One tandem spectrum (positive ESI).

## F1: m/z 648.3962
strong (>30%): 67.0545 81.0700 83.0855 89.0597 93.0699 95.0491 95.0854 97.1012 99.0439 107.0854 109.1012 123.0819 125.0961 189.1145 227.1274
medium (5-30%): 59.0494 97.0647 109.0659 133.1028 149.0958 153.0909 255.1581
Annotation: Ion formula probably C32H58NO12+. This scan alone may not settle the call. It comes off at 5.0 min.
Fragment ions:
  255.1581: C14H23O4+
  227.1274: C12H19O4+
  153.0909: C9H13O2+
  149.0958: C10H13O+
  109.1012: C8H13+
  109.0659: C7H9O+
  107.0854: C8H11+
  99.0439: C5H7O2+
  97.1012: C7H13+
  97.0647: C6H9O+
  95.0854: C7H11+
  95.0491: C6H7O+
  93.0699: C7H9+
  89.0597: C4H9O2+
  83.0855: C6H11+
  81.0700: C6H9+
  67.0545: C5H7+
  59.0494: C3H7O+

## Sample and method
Sample origin: Homo sapiens
Acquired on: Q Exactive
Preparation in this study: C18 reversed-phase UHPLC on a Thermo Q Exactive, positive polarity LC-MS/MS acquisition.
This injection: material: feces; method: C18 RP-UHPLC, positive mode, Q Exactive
Study: ONR HumanStudy
